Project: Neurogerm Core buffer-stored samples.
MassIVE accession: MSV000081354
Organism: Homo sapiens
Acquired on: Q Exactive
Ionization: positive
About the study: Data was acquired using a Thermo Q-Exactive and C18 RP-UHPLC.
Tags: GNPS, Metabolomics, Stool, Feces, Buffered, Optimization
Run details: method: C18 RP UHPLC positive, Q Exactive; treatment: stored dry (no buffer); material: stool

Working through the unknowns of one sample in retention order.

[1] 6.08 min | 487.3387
[57.0705,2](C4H9+)  [60.0560,2]  [69.0702,4](C5H9+)  [80.9480,4]  [81.0699,3](C6H9+)
[91.0539,3](C7H7+)  [107.0855,4](C8H11+)  [123.1165,3](C9H15+)  [133.1017,3](C10H13+)  [135.1172,3](C10H15+)
[137.0598,4](C8H9O2+)  [145.1017,3](C11H13+)  [149.0962,4](C10H13O+)  [220.9355,2]  [419.1784,5]
[468.3322,4]  [469.2949,5]  [487.3393,100](C28H48NaO5+ precursor)
Assignment: C28H48NaO5+; most likely C28H48O5 as [M+Na]+. No structure assigned. This ion alone may not settle the call. Estimated probability 0.81.

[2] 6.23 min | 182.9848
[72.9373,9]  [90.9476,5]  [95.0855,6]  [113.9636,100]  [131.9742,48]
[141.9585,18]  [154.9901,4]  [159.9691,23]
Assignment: Reads as inorganic or metal-containing ion. Estimated probability 0.80.

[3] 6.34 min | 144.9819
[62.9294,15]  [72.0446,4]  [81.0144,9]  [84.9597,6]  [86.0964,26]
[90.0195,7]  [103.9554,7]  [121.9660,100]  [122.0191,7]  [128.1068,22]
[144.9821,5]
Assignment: Reads as inorganic or metal-containing ion. This scan alone may not settle the call. Estimated probability 0.78.

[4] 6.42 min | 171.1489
[55.0547,6](C4H7+)  [72.0446,52](C3H6NO+ (C6H13N lost))  [83.0855,16](C6H11+ (C3H8N2O lost))  [88.9526,25]  [89.0709,81](C3H9N2O+ (C6H10 lost))
[106.9629,6]  [124.9737,2]  [130.9665,5]  [140.0529,3]  [148.9768,12]
[171.1490,100](C9H19N2O+ precursor)
Assignment: [M+H]+ of C9H18N2O; best candidate, uncertain: 3-Cyclohexyl-1,1-dimethylurea, CN(C)C(=O)NC1CCCCC1. Estimated probability 0.55.
Ranked candidates for C9H18N2O [M+H]+: 55% 3-Cyclohexyl-1,1-dimethylurea, CN(C)C(=O)NC1CCCCC1; 45% something else

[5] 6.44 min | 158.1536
[55.9347,6]  [57.0703,9](C4H9+)  [58.0654,2]  [64.9776,2]  [69.0701,2]
[86.0964,24](C5H12N+ (C4H8O lost))  [90.9766,59]  [102.0912,32](C5H12NO+ (C4H8 lost))  [117.9597,2]  [125.0023,4]
[128.9508,8]  [135.9456,2]  [142.1224,12](C8H16NO+ (CH4 lost))  [146.9612,4]  [153.9555,3]
[158.1539,100](C9H20NO+ precursor)
Assignment: C9H20NO+; most likely C9H19NO as [M+H]+. No structure assigned. This scan alone may not settle the call. Estimated probability 0.84.

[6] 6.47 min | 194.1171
[58.0656,15](C3H8N+)  [89.0595,4]  [107.0490,2]  [111.9682,2]  [135.0440,49](C8H7O2+ (C3H9N lost))
[136.0474,2]  [154.1224,2]  [194.1174,100](C11H16NO2+ precursor)
Assignment: [M]+ of C11H16NO2; best candidate, uncertain: (4-carboxyphenyl)methyl-trimethylazanium, C[N+](C)(C)Cc1ccc(C(=O)O)cc1. Estimated probability 0.57.
Ranked candidates for C11H16NO2 [M]+: 57% (4-carboxyphenyl)methyl-trimethylazanium, C[N+](C)(C)Cc1ccc(C(=O)O)cc1; 6% (3-carboxyphenyl)methyl-trimethylazanium, C[N+](C)(C)Cc1cccc(C(=O)O)c1; 37% something else

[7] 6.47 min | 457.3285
[59.0608,11]  [60.0560,37]  [67.0546,4](C5H7+)  [95.0853,4](C7H11+)  [107.0850,3](C8H11+)
[109.1010,4](C8H13+)  [149.0961,11](C10H13O+)  [165.0910,11](C10H13O2+)  [189.1278,6](C13H17O+)  [197.8616,3]
[324.7169,3]  [457.3304,100](C29H45O4+ precursor)
Assignment: Best ion formula, uncertain: C29H45O4+. This scan alone may not settle the call. Estimated probability 0.77.
Ranked candidates for C29H44O4 [M+H]+: 11% CC(=CCCC(C)=CCCC1(C)CCc2c(C)c(O)c(C)c(C)c2O1)CCC=C(CO)CO; 3% CC(=CCCC1(C)CCc2c(C)c(O)c(C)c(C)c2O1)CCC=C(C)CCCC(C)C(=O)O (in silico); 86% something else

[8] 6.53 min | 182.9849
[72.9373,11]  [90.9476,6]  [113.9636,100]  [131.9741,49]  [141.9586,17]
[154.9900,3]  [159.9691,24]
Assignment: Reads as inorganic or metal-containing ion. Estimated probability 0.80.

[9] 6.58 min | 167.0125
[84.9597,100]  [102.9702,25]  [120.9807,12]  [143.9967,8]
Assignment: Reads as inorganic or metal-containing ion. Estimated probability 0.80.

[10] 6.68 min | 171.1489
[55.0547,4](C4H7+)  [72.0446,46](C3H6NO+ (C6H13N lost))  [83.0855,13](C6H11+ (C3H8N2O lost))  [88.9525,20]  [89.0709,70](C3H9N2O+ (C6H10 lost))
[106.9626,4]  [140.0525,6]  [148.9767,6]  [154.1227,5](C9H16NO+ (NH3 lost))  [171.1491,100](C9H19N2O+ precursor)
Assignment: [M+H]+ of C9H18N2O; best candidate, uncertain: 3-Cyclohexyl-1,1-dimethylurea, CN(C)C(=O)NC1CCCCC1. Estimated probability 0.55.
Ranked candidates for C9H18N2O [M+H]+: 55% 3-Cyclohexyl-1,1-dimethylurea, CN(C)C(=O)NC1CCCCC1; 45% something else

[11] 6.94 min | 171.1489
[55.0547,3]  [62.9821,3]  [69.0702,2]  [72.0446,54](C3H6NO+ (C6H13N lost))  [83.0856,14](C6H11+ (C3H8N2O lost))
[88.9525,18]  [89.0709,78](C3H9N2O+ (C6H10 lost))  [106.9629,5]  [140.0526,6]  [148.9771,10]
[154.1227,3]  [171.1490,100](C9H19N2O+ precursor)
Assignment: [M+H]+ of C9H18N2O; best candidate, uncertain: 3-Cyclohexyl-1,1-dimethylurea, CN(C)C(=O)NC1CCCCC1. Estimated probability 0.55.
Ranked candidates for C9H18N2O [M+H]+: 55% 3-Cyclohexyl-1,1-dimethylurea, CN(C)C(=O)NC1CCCCC1; 45% something else

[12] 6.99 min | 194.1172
[58.0655,13](C3H8N+)  [89.0596,3]  [107.0489,2]  [111.9681,2]  [135.0439,50](C8H7O2+ (C3H9N lost))
[136.0472,2]  [149.0595,2]  [154.1224,2]  [194.1174,100](C11H16NO2+ precursor)
Assignment: [M]+ of C11H16NO2; best candidate, uncertain: (4-carboxyphenyl)methyl-trimethylazanium, C[N+](C)(C)Cc1ccc(C(=O)O)cc1. Estimated probability 0.58.
Ranked candidates for C11H16NO2 [M]+: 58% (4-carboxyphenyl)methyl-trimethylazanium, C[N+](C)(C)Cc1ccc(C(=O)O)cc1; 6% (3-carboxyphenyl)methyl-trimethylazanium, C[N+](C)(C)Cc1cccc(C(=O)O)c1; 36% something else

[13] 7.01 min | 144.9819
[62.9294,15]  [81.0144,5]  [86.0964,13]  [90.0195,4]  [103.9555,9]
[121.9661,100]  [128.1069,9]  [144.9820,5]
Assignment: Reads as inorganic or metal-containing ion. Estimated probability 0.80.

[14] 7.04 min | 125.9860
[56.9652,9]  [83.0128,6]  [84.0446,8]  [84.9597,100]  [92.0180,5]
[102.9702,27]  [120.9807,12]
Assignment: Reads as calcium adduct ion (CaC3H4NO2+). Estimated probability 0.65.

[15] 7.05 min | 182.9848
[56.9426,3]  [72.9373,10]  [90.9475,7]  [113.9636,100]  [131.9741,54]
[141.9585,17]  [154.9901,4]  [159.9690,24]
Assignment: Reads as inorganic or metal-containing ion. Estimated probability 0.80.

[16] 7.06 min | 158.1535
[55.9349,3]  [57.0703,9](C4H9+)  [58.0657,1](C3H8N+)  [86.0601,2](C4H8NO+ (C5H12 lost))  [86.0964,18](C5H12N+ (C4H8O lost))
[90.9766,35]  [102.0913,34](C5H12NO+ (C4H8 lost))  [103.0946,1]  [112.1117,1]  [117.9594,4]
[128.9506,5]  [135.9451,2]  [135.9702,1]  [142.1222,10](C8H16NO+ (CH4 lost))  [146.9610,3]
[153.9560,1]  [158.1539,100](C9H20NO+ precursor)
Assignment: C9H20NO+; most likely C9H19NO as [M+H]+. No structure assigned. Estimated probability 0.86.

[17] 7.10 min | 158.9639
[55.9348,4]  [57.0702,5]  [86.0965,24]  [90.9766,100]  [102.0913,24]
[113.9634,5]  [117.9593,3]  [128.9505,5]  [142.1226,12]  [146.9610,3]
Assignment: Reads as inorganic or metal-containing ion. This scan alone may not settle the call. Estimated probability 0.78.

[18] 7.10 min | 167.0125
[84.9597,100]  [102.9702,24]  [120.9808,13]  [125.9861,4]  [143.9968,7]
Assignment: Reads as inorganic or metal-containing ion. Estimated probability 0.80.

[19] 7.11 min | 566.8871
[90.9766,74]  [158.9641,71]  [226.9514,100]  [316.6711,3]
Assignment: Reads as inorganic or metal-containing ion. Estimated probability 0.80.

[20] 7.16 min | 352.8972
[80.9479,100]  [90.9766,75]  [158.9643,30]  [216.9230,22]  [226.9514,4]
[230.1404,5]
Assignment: Reads as inorganic or metal-containing ion. Estimated probability 0.80.

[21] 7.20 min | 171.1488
[62.9821,3]  [72.0446,48](C3H6NO+ (C6H13N lost))  [83.0854,10](C6H11+ (C3H8N2O lost))  [88.9526,10]  [89.0709,75](C3H9N2O+ (C6H10 lost))
[106.9630,3]  [130.9664,5]  [140.0529,8]  [148.9767,8]  [154.1226,4](C9H16NO+ (NH3 lost))
[171.1492,100](C9H19N2O+ precursor)
Assignment: C9H19N2O+; most likely C9H18N2O as [M+H]+. No structure assigned. Estimated probability 0.88.
Ranked candidates for C9H18N2O [M+H]+: 27% 3-Cyclohexyl-1,1-dimethylurea, CN(C)C(=O)NC1CCCCC1; 73% something else

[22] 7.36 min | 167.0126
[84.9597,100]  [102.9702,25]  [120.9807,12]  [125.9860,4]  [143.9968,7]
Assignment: Reads as inorganic or metal-containing ion. Estimated probability 0.80.

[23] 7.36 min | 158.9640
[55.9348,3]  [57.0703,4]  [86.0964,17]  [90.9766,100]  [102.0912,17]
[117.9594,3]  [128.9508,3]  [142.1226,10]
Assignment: Reads as inorganic or metal-containing ion. This scan alone may not settle the call. Estimated probability 0.78.

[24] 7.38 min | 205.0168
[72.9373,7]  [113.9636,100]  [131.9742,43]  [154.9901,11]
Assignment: Reads as inorganic or metal-containing ion. Estimated probability 0.80.

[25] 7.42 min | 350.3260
[57.0703,32](C4H9+)  [71.0858,27](C5H11+)  [85.1012,23](C6H13+)  [89.0597,100]  [90.9766,6]
[107.0703,5](C4H11O3+)  [133.0859,22]  [151.0963,70](C6H15O4+)  [333.2979,12]
Assignment: [M+NH4]+ of C19H40O4; a weak lead is 2-[2-(2-tridecoxyethoxy)ethoxy]ethanol, CCCCCCCCCCCCCOCCOCCOCCO or something close to it. Class: Organooxygen compounds. Estimated probability 0.58.
Ranked candidates for C19H40O4 [M+NH4]+: 58% 2-[2-(2-tridecoxyethoxy)ethoxy]ethanol, CCCCCCCCCCCCCOCCOCCOCCO; 7% 2-[2-[2-(11-methyldodecoxy)ethoxy]ethoxy]ethanol, CC(C)CCCCCCCCCCOCCOCCOCCO; 35% something else
